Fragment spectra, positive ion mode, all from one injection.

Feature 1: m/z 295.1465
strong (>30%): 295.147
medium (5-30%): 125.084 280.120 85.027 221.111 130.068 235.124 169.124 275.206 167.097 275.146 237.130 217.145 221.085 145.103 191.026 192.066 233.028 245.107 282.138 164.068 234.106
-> Tentative composition C18H19N2O2+. This scan alone may not settle the call. Elutes at 4.4 min.

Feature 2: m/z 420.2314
strong (>30%): 295.146 [C18H19N2O2+]
medium (5-30%): 291.173 166.088 296.149 130.066 [C9H8N+] 303.171 [C17H23N2O3+]
weak (<5%): 280.123 180.103 235.123 292.176 236.136 295.098 221.106 401.306
-> Tentative composition C25H30N3O3+. Elutes at 4.4 min.

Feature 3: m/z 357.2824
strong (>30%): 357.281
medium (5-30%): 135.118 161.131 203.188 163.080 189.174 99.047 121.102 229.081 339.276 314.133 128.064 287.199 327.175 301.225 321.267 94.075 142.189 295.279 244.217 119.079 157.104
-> By mass alone: 135.118 C10H15+, 121.102 C9H13+. No formula scored well. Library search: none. Elutes at 4.4 min.

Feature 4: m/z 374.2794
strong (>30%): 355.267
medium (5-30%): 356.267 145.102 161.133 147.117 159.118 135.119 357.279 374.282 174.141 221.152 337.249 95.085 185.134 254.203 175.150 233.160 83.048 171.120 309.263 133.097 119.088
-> Neutral losses: H2O to 356.267. By mass alone: 161.133 C12H17+, 159.118 C12H15+, 147.117 C11H15+, 145.102 C11H13+, 133.097 C5H13N2O2+. No formula scored well. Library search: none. Elutes at 4.4 min.

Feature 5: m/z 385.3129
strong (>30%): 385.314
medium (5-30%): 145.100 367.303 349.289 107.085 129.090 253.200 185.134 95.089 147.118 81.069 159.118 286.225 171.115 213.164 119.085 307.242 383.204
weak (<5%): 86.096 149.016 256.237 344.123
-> Neutral losses: H2O to 367.303. By mass alone: 147.118 C11H15+, 119.085 C9H11+, 107.085 C8H11+, 86.096 C5H12N+, 81.069 C6H9+. Commonly read as 86.096 (leucine or isoleucine immonium), though other structures fit. No formula scored well. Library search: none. Elutes at 4.4 min.

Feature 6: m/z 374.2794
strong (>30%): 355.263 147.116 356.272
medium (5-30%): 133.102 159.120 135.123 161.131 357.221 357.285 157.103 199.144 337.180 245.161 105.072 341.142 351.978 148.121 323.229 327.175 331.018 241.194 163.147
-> By mass alone: 133.102 C10H13+. Ranked ion formulas (unconfirmed): C22H36N3O2+ (45% of fragment height); C20H41NO3P+ (36% of fragment height). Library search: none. Elutes at 4.4 min.

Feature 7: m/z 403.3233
strong (>30%): 385.312 [C26H41O2+ (loss of H2O)] 403.324 [C26H43O3+ precursor] 386.316
medium (5-30%): 349.290 [C26H37+ (loss of 3 H2O)] 367.300 [C26H39O+ (loss of 2 H2O)] 145.103 253.196 129.092 199.149 [C15H19+] 323.275 [C24H35+ (loss of C2H8O3)] 241.193 239.183 159.121 201.163 [C15H21+]
weak (<5%): 368.304 257.189 [C18H25O+] 173.133 [C13H17+] 215.177 387.320 255.213 350.299 227.180 [C17H23+]
-> [M+H-2H2O]+ of C26H46O5; a weak lead is CC(CCC(O)CCO)C1CCC2C3C(O)CC4CC(O)CCC4(C)C3CC(O)C12C or something close to it. Elutes at 4.4 min.

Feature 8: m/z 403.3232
strong (>30%): 385.311 [C26H41O2+ (loss of H2O)] 403.323 [C26H43O3+ precursor]
medium (5-30%): 386.315 367.300 [C26H39O+ (loss of 2 H2O)] 253.200 213.166 349.296 368.306 129.093 161.134 [C12H17+] 133.105 257.186
weak (<5%): 215.177 255.214 239.182 199.153 147.119 173.131 227.191 145.099 127.074 159.119
-> The ion is C26H43O3+. This scan alone may not settle the call. Elutes at 4.5 min.

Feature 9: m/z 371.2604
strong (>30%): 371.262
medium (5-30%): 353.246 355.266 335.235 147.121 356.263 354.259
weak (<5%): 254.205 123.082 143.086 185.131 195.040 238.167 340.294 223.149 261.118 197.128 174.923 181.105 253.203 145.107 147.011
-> By mass alone: 143.086 C11H11+. No formula scored well. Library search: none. Elutes at 4.5 min.

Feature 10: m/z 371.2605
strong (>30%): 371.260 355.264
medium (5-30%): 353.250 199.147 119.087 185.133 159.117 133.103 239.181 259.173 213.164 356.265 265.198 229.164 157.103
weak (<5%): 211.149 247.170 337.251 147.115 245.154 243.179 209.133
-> C24H35O3+; most likely C24H38O5 as [M+H-2H2O]+. No structure assigned. Elutes at 4.5 min.

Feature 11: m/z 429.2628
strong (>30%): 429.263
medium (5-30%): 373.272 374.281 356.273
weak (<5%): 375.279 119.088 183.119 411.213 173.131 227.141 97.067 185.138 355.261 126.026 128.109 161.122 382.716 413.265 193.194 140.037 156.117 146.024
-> Tentative composition C24H38NaO5+. This scan alone may not settle the call. Elutes at 4.5 min.

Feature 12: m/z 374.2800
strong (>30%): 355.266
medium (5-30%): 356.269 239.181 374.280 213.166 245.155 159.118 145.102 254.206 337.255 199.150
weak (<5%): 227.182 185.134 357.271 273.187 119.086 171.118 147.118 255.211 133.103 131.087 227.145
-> By mass alone: 159.118 C12H15+, 145.102 C11H13+. No formula scored well. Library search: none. Elutes at 4.5 min.

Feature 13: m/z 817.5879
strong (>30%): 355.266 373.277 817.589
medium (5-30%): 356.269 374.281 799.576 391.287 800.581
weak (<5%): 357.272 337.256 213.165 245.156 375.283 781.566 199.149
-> The ion is C48H81O10+. Elutes at 4.5 min.

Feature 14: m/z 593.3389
strong (>30%): 343.168 591.321 303.173 [C22H23O+] 180.104
medium (5-30%): 593.335 [C33H45N4O6+ precursor] 344.172 304.173 468.254 [C31H34NO3+] 345.178 573.292 555.266 140.070 [C7H10NO2+] 181.107 469.260 [C28H37O6+] 466.231 [C26H32N3O5+]
weak (<5%): 164.073 124.078 590.320 211.124 301.158 347.194 465.215
-> Tentatively Urobilinogen, CCC1=C(C)C(Cc2[nH]c(Cc3[nH]c(CC4NC(=O)C(C)=C4CC)c(C)c3CCC(=O)O)c(CCC(=O)O)c2C)NC1=O (C33H44N4O6, [M+H]+). Elutes at 4.6 min.
Candidates for C33H44N4O6 [M+H]+, with the chance of each: Urobilinogen, CCC1=C(C)C(Cc2[nH]c(Cc3[nH]c(CC4NC(=O)C(C)=C4CC)c(C)c3CCC(=O)O)c(CCC(=O)O)c2C)NC1=O: 0.61; CCC1=C(C)C(Cc2[nH]c(Cc3[nH]c(CC4NC(=O)C(CC)=C4C)c(C)c3CCC(=O)O)c(CCC(=O)O)c2C)NC1=O: 0.05; not listed: 0.34

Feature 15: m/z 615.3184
strong (>30%): 615.318 313.155 202.085 [C10H13NNaO2+] 325.158
medium (5-30%): 314.159 383.334 511.200 490.242 180.107 299.138 190.087 [C11H12NO2+] 529.229 [C29H34N2NaO6+ (loss of C4H10N2)] 431.232 401.342 493.194 613.311 291.129 613.256 490.213 431.274 303.168 281.726
-> C33H44N4NaO6+; most likely C33H44N4O6 as [M+Na]+. No structure assigned. This scan alone may not settle the call. Elutes at 4.7 min.
Candidates for C33H44N4O6 [M+Na]+, with the chance of each: Urobilinogen, CCC1=C(C)C(Cc2[nH]c(Cc3[nH]c(CC4NC(=O)C(C)=C4CC)c(C)c3CCC(=O)O)c(CCC(=O)O)c2C)NC1=O: 0.37; CCC1=C(C)C(Cc2[nH]c(Cc3[nH]c(CC4NC(=O)C(CC)=C4C)c(C)c3CCC(=O)O)c(CCC(=O)O)c2C)NC1=O: 0.03; not listed: 0.60

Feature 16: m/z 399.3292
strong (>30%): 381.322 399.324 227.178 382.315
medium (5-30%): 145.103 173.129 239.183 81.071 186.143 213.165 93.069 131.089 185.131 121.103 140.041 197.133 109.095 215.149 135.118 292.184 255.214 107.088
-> The ion is C27H43O2+. This scan alone may not settle the call. Some main peaks are unassigned, so the spectrum may be mixed. Elutes at 4.7 min.

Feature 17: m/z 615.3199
strong (>30%): 615.320 [C33H44N4NaO6+ precursor] 313.152 202.085 325.155
medium (5-30%): 190.085 326.160 383.333 491.244 490.243 180.102 [C10H14NO2+] 303.174 314.159 413.243 203.087 511.206 [C30H32NaO6+] 365.142 [C14H22N4NaO6+] 613.310 301.163 384.339 188.067 289.152
weak (<5%): 321.154
-> Tentatively Urobilinogen, CCC1=C(C)C(Cc2[nH]c(Cc3[nH]c(CC4NC(=O)C(C)=C4CC)c(C)c3CCC(=O)O)c(CCC(=O)O)c2C)NC1=O (C33H44N4O6, [M+Na]+). Likely class: Tetrapyrroles and derivatives. This scan alone may not settle the call. Elutes at 4.7 min.
Candidates for C33H44N4O6 [M+Na]+, with the chance of each: Urobilinogen, CCC1=C(C)C(Cc2[nH]c(Cc3[nH]c(CC4NC(=O)C(C)=C4CC)c(C)c3CCC(=O)O)c(CCC(=O)O)c2C)NC1=O: 0.67; CCC1=C(C)C(Cc2[nH]c(Cc3[nH]c(CC4NC(=O)C(CC)=C4C)c(C)c3CCC(=O)O)c(CCC(=O)O)c2C)NC1=O: 0.06; not listed: 0.27

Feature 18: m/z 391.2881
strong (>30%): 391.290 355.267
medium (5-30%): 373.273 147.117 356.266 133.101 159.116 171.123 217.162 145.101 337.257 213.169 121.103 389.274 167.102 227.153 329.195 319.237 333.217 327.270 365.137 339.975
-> Neutral losses: 2 H2O to 355.267, 3 H2O to 337.257, CH2O2 + H2O to 327.270. By mass alone: 147.117 C11H15+, 133.101 C10H13+. No formula scored well. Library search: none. Elutes at 4.8 min.

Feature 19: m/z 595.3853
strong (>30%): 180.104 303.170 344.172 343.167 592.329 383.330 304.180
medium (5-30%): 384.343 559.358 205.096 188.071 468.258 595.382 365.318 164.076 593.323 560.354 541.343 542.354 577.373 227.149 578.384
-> The ion is C33H55O9+. This scan alone may not settle the call. Some main peaks are unassigned, so the spectrum may be mixed. Elutes at 4.8 min.

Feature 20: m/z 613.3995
strong (>30%): 383.333 [C27H43O+]
medium (5-30%): 365.326 384.338 577.372 [C33H53O8+ (loss of 2 H2O)] 559.373 401.342 [C27H45O2+] 600.436 541.355 [C33H49O6+ (loss of H8O4)] 127.111 [C8H15O+] 255.212 [C19H27+] 177.164 [C13H21+] 595.381 [C33H55O9+ (loss of H2O)] 159.028
weak (<5%): 578.395 402.344 511.207 201.170 117.091 [C6H13O2+] 366.320 161.135 560.371 257.226
-> [M+H]+ of C33H56O10; a weak lead is cholestane-3,7,12,25-tetrol-3-glucuronide, CC(CCCC(C)(C)O)C1CCC2C3C(O)CC4CC(OC5OC(C(=O)O)C(O)C(O)C5O)CCC4(C)C3CC(O)C12C or something close to it. Elutes at 4.8 min.
Candidates for C33H56O10 [M+H]+, with the chance of each: cholestane-3,7,12,25-tetrol-3-glucuronide, CC(CCCC(C)(C)O)C1CCC2C3C(O)CC4CC(OC5OC(C(=O)O)C(O)C(O)C5O)CCC4(C)C3CC(O)C12C: 0.20; not listed: 0.80

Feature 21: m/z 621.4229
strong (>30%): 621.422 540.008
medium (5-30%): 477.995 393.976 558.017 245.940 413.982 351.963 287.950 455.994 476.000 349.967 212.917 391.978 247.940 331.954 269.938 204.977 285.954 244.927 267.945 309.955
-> Tentative composition C30H62NaO11+. Another ion of the same compound would help confirm this. Some main peaks are unassigned, so the spectrum may be mixed. Elutes at 4.8 min.

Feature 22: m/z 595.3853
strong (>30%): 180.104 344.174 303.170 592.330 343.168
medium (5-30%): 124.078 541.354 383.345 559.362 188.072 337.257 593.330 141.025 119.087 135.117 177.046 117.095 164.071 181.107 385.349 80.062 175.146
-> The ion is C33H55O9+. This scan alone may not settle the call. Some main peaks are unassigned, so the spectrum may be mixed. Elutes at 4.8 min.

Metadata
Sample origin: Homo sapiens
MS platform: impact
Sample metadata: time: day 2; clinical group: healthy; extract: ethanol-water (9:1); material: feces; method: C18 reverse phase, ESI positive, Maxis Impact HD
Data set: Malawi Legume Study
